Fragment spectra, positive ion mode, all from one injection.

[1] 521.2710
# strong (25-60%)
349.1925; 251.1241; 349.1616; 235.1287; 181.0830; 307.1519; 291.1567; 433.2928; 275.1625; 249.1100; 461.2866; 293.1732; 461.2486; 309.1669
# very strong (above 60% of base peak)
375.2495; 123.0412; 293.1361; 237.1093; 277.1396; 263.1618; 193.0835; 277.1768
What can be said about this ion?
Ion C26H42NaO9+, likely [M+Na]+ of C26H42O9; structure open. (p = 0.76). Observed at 8.7 min.
Possible structures for C26H42O9 [M+Na]+ (probability): 0.34 Pseudomonic acid D, CC(=CC(=O)OCCCCC=CCCC(=O)O)CC1OCC(CC2OC2C(C)C(C)O)C(O)C1O; 0.66 something else
Fragment ions: 123.0412 C5H8NaO2+; 181.0830 C8H14NaO3+; 193.0835 C9H14NaO3+; 235.1287 C12H20NaO3+; 251.1241 C12H20NaO4+; 277.1396 C14H22NaO4+; 461.2486 C24H38NaO7+ (C2H4O2 lost)

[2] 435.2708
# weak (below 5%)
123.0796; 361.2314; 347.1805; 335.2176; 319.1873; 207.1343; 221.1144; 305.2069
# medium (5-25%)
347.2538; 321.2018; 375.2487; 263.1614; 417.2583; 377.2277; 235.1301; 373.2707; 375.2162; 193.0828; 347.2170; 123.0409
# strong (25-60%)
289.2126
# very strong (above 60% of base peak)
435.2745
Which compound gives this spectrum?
Tentative formulas, best first: C23H40NaO6+ (score 0.15, explains 95%). Mass differences fit H2O to 417.2583, C2H4O2 to 375.2487, C6H10O4 to 289.2126. Observed at 8.8 min.

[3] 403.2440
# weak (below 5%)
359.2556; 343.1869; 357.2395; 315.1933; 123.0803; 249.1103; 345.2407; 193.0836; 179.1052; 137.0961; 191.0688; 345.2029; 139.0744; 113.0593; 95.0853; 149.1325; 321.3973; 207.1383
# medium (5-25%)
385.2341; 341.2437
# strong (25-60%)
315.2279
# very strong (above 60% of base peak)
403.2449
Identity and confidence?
Tentative composition C22H36NaO5+. (p = 0.87). Observed at 9.0 min.
Possible structures for C22H36O5 [M+Na]+ (probability): 0.25 Limaprost, CCCCC(C)CC(O)C=CC1C(O)CC(=O)C1CCCCC=CC(=O)O; 0.75 something else
Fragment ions: 137.0961 C9H13O+; 139.0744 C8H11O2+; 179.1052 C11H15O2+; 191.0688 C11H11O3+; 193.0836 C9H14NaO3+; 315.2279 C19H32NaO2+ (C3H4O3 lost); 341.2437 C21H34NaO2+ (CH2O3 lost); 343.1869 C19H28NaO4+ (C3H8O lost); 357.2395 C21H34NaO3+ (CH2O2 lost); 359.2556 C21H36NaO3+ (CO2 lost); 385.2341 C22H34NaO4+ (H2O lost); 403.2449 C22H36NaO5+ precursor

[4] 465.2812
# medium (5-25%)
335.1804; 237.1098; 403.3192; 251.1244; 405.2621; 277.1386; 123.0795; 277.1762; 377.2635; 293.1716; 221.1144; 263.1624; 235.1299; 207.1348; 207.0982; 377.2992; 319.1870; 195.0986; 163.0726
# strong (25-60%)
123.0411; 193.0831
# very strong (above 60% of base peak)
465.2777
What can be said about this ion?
Ion C24H42NaO7+, likely [M+Na]+ of C24H42O7; structure open. (p = 0.75). Observed at 9.0 min.
Fragment ions: 123.0411 C5H8NaO2+; 163.0726 C8H12NaO2+; 193.0831 C9H14NaO3+; 195.0986 C9H16NaO3+; 207.0982 C10H16NaO3+; 207.1348 C11H20NaO2+; 221.1144 C11H18NaO3+; 235.1299 C12H20NaO3+; 251.1244 C12H20NaO4+; 277.1386 C14H22NaO4+; 277.1762 C15H26NaO3+; 319.1870 C17H28NaO4+; 335.1804 C17H28NaO5+; 377.2635 C21H38NaO4+ (C3H4O3 lost); 377.2992 C22H42NaO3+ (C2O4 lost); 465.2777 C24H42NaO7+ precursor

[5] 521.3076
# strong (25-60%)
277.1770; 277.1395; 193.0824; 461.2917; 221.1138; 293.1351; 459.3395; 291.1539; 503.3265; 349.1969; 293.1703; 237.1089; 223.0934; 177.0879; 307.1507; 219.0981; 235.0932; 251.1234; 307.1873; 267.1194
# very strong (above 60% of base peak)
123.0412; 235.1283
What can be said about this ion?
Tentative formulas, best first: C27H46NaO8+ (score 0.10, explains 85%). Observed at 9.2 min.

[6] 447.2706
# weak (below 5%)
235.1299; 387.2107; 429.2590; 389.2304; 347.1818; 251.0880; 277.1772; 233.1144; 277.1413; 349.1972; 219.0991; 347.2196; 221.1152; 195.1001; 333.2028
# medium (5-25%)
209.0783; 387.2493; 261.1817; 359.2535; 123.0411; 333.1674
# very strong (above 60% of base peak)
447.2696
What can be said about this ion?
Tentative composition C24H40NaO6+. (p = 0.60). Observed at 9.3 min.
Fragment ions: 123.0411 C5H8NaO2+; 195.1001 C11H15O3+; 209.0783 C9H14NaO4+; 233.1144 C12H18NaO3+; 235.1299 C12H20NaO3+; 251.0880 C11H16NaO5+; 261.1817 C15H26NaO2+; 333.1674 C17H26NaO5+; 347.1818 C18H28NaO5+; 359.2535 C21H36NaO3+ (C3H4O3 lost); 387.2107 C21H32NaO5+ (C3H8O lost); 387.2493 C22H36NaO4+ (C2H4O2 lost); 429.2590 C24H38NaO5+ (H2O lost); 447.2696 C24H40NaO6+ precursor

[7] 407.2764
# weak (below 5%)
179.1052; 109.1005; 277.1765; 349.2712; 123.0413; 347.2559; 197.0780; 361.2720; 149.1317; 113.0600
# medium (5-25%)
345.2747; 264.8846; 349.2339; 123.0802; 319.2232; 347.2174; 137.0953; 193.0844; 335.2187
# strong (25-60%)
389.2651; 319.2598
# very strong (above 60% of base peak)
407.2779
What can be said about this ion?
Tentative composition C24H39O5+. (p = 0.60). Observed at 9.4 min.
Fragment ions: 109.1005 C8H13+; 113.0600 C6H9O2+; 137.0953 C9H13O+; 149.1317 C11H17+; 179.1052 C11H15O2+; 193.0844 C11H13O3+; 319.2232 C20H31O3+ (C4H8O2 lost); 319.2598 C21H35O2+ (C3H4O3 lost); 335.2187 C20H31O4+ (C4H8O lost); 345.2747 C23H37O2+ (CH2O3 lost); 347.2559 C22H35O3+ (C2H4O2 lost); 349.2339 C21H33O4+ (C3H6O lost); 349.2712 C22H37O3+ (C2H2O2 lost); 361.2720 C23H37O3+ (CH2O2 lost); 389.2651 C24H37O4+ (H2O lost); 407.2779 C24H39O5+ precursor

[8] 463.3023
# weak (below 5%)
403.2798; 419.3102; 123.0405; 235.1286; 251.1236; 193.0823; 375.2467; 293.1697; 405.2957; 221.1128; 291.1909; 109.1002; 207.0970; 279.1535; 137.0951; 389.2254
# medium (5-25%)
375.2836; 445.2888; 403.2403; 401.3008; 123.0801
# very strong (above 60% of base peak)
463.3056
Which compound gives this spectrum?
Tentative formulas, best first: C22H43N2O8+ (score 0.55, explains 100%). Top candidate: [M+H]+ of C22H42N2O8. If C22H43N2O8+: fragment formulas: 445.2888 C22H41N2O7+, 419.3102 C21H43N2O6+, 405.2957 C20H41N2O6+, 403.2798 C20H39N2O6+, 403.2403 C19H35N2O7+, 401.3008 C21H41N2O5+, 389.2254 C18H33N2O7+, 375.2836 C19H39N2O5+, 375.2467 C18H35N2O6+, 293.1697 C12H25N2O6+, 291.1909 C13H27N2O5+, 279.1535 C11H23N2O6+, 251.1236 C9H19N2O6+, 235.1286 C9H19N2O5+, 221.1128 C8H17N2O5+, 207.0970 C7H15N2O5+, 193.0823 C6H13N2O5+, 137.0951 C9H13O+, 123.0405 C2H7N2O4+, 109.1002 C8H13+. Mass differences fit H2O to 445.2888, CO2 to 419.3102, C2H4O2 to 403.2798. Observed at 9.4 min.

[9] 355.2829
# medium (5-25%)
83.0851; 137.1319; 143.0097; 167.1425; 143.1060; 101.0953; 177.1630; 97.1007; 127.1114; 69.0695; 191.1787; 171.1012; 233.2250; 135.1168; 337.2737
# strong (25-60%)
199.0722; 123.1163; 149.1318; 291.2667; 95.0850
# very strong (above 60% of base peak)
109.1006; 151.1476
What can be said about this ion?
Ion C21H39O4+, likely [M+H]+ of C21H38O4; structure open. (p = 0.79). Observed at 9.5 min.
Fragment ions: 69.0695 C5H9+; 83.0851 C6H11+; 95.0850 C7H11+; 97.1007 C7H13+; 101.0953 C6H13O+; 109.1006 C8H13+; 123.1163 C9H15+; 127.1114 C8H15O+; 135.1168 C10H15+; 137.1319 C10H17+; 143.1060 C8H15O2+; 149.1318 C11H17+; 151.1476 C11H19+; 167.1425 C11H19O+; 171.1012 C9H15O3+; 177.1630 C13H21+; 191.1787 C14H23+; 233.2250 C17H29+; 291.2667 C20H35O+ (CH2O2 + H2O lost); 337.2737 C21H37O3+ (H2O lost)

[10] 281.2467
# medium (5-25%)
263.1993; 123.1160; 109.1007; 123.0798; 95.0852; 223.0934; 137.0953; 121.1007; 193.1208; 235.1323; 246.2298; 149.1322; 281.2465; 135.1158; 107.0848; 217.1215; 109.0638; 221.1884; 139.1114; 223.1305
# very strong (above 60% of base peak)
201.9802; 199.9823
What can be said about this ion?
Ion formula C18H33O2+; adduct and structure open. This scan alone may not settle the call. Observed at 9.5 min.

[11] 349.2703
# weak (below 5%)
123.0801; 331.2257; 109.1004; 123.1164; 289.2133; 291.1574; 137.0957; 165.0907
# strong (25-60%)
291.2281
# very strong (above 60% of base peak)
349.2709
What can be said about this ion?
Tentative composition C20H38NaO3+. (p = 0.82). Observed at 9.6 min.
Fragment ions: 109.1004 C8H13+; 123.1164 C9H15+; 291.2281 C17H32NaO2+ (C3H6O lost); 349.2709 C20H38NaO3+ precursor

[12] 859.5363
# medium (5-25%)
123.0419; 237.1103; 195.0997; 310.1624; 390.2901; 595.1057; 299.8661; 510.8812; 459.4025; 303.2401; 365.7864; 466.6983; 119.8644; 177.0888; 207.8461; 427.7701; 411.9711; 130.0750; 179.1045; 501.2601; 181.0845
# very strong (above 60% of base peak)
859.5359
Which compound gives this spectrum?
Tentative composition C43H80NaO15+. This ion alone may not settle the call. Observed at 9.8 min.

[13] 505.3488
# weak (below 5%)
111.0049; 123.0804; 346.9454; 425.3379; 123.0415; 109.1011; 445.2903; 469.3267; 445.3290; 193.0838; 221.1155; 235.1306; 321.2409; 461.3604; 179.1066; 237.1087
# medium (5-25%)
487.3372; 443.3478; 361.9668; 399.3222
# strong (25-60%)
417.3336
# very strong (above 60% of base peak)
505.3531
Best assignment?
Tentative formulas, best first: C28H50NaO6+ (score 0.71, explains 90%). Top candidate: [M+Na]+ of C28H50O6. If C28H50NaO6+: peaks explained: 487.3372 C28H48NaO5+, 461.3604 C27H50NaO4+, 445.2903 C25H42NaO5+, 443.3478 C27H48NaO3+, 425.3379 C27H46NaO2+, 237.1087 C11H18NaO4+, 179.1066 C11H15O2+, 123.0415 C5H8NaO2+, 111.0049 C3H4NaO3+, 109.1011 C8H13+. Mass differences fit H2O to 487.3372, 2 H2O to 469.3267, C2H4O2 to 445.3290. Observed at 10.0 min.

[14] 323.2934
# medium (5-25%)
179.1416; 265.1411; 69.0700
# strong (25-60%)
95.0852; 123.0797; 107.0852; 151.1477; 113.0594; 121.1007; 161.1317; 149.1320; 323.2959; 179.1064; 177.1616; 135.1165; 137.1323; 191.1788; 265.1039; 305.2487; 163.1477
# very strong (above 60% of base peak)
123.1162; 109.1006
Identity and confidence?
Ion C21H39O2+, likely [M+H]+ of C21H38O2; structure open. (p = 0.75). Observed at 10.2 min.
Fragment ions: 69.0700 C5H9+; 95.0852 C7H11+; 107.0852 C8H11+; 109.1006 C8H13+; 113.0594 C6H9O2+; 121.1007 C9H13+; 123.1162 C9H15+; 135.1165 C10H15+; 137.1323 C10H17+; 149.1320 C11H17+; 151.1477 C11H19+; 161.1317 C12H17+; 163.1477 C12H19+; 179.1416 C12H19O+; 191.1788 C14H23+; 323.2959 C21H39O2+ precursor

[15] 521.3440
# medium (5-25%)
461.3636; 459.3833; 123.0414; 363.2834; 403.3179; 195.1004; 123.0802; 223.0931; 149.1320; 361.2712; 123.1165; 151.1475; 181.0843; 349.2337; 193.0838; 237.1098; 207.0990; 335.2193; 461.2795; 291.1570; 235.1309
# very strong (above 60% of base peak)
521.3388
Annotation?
Tentative composition C28H50NaO7+. This ion alone may not settle the call. (p = 0.75). Observed at 10.2 min.
Fragment ions: 123.0414 C5H8NaO2+; 123.1165 C9H15+; 149.1320 C11H17+; 151.1475 C11H19+; 181.0843 C10H13O3+; 195.1004 C11H15O3+; 207.0990 C10H16NaO3+; 223.0931 C10H16NaO4+; 291.1570 C15H24NaO4+; 363.2834 C21H40NaO3+; 521.3388 C28H50NaO7+ precursor

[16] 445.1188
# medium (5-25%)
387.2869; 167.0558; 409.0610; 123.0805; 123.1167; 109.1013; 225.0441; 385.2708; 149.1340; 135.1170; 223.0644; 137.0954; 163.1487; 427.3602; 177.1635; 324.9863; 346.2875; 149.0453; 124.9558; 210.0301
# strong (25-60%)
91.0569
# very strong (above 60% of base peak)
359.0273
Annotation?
Tentative composition C20H26KN2O5S+. Observed at 10.2 min.

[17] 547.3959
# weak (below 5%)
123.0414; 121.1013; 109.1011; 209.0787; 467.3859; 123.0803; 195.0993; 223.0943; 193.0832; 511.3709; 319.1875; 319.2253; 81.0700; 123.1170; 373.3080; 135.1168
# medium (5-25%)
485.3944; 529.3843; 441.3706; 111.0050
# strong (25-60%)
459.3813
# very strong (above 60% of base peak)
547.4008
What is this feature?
Tentative formulas, best first: C31H56NaO6+ (score 0.63, explains 100%). Top candidate: [M+Na]+ of C31H56O6. If C31H56NaO6+: fragments: 529.3843 C31H54NaO5+, 485.3944 C30H54NaO3+, 467.3859 C30H52NaO2+, 319.1875 C17H28NaO4+, 193.0832 C9H14NaO3+, 135.1168 C10H15+, 123.1170 C9H15+, 123.0414 C5H8NaO2+, 121.1013 C9H13+, 111.0050 C3H4NaO3+, 109.1011 C8H13+, 81.0700 C6H9+. Mass differences fit H2O to 529.3843. Observed at 10.4 min.

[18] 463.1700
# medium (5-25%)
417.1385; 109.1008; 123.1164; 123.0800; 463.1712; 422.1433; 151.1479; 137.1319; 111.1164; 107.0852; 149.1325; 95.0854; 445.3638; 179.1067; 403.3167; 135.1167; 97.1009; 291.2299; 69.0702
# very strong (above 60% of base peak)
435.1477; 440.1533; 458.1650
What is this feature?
Small ions: 151.1479 C11H19+, 149.1325 C11H17+, 137.1319 C10H17+, 135.1167 C10H15+, 123.1164 C9H15+, 111.1164 C8H15+, 109.1008 C8H13+, 107.0852 C8H11+, 97.1009 C7H13+, 95.0854 C7H11+, 69.0702 C5H9+. Observed at 10.5 min.

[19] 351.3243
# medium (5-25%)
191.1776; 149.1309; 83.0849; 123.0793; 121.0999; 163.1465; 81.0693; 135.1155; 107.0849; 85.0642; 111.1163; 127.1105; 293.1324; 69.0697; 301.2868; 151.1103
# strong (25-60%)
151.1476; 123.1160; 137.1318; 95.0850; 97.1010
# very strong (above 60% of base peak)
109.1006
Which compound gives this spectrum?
Ion C23H43O2+, likely [M+H]+ of C23H42O2; structure open. (p = 0.75). Observed at 10.8 min.
Fragment ions: 69.0697 C5H9+; 81.0693 C6H9+; 83.0849 C6H11+; 85.0642 C5H9O+; 95.0850 C7H11+; 97.1010 C7H13+; 107.0849 C8H11+; 109.1006 C8H13+; 111.1163 C8H15+; 121.0999 C9H13+; 123.1160 C9H15+; 127.1105 C8H15O+; 135.1155 C10H15+; 137.1318 C10H17+; 149.1309 C11H17+; 151.1103 C10H15O+; 151.1476 C11H19+; 163.1465 C12H19+; 191.1776 C14H23+; 301.2868 C22H37+ (CH6O2 lost)

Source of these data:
Instrument: LTQ Orbitrap Elite
Study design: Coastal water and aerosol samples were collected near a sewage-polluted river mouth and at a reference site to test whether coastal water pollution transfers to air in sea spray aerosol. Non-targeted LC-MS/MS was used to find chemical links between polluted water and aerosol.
Material: sea spray aerosol on filter
Run type: standard
Data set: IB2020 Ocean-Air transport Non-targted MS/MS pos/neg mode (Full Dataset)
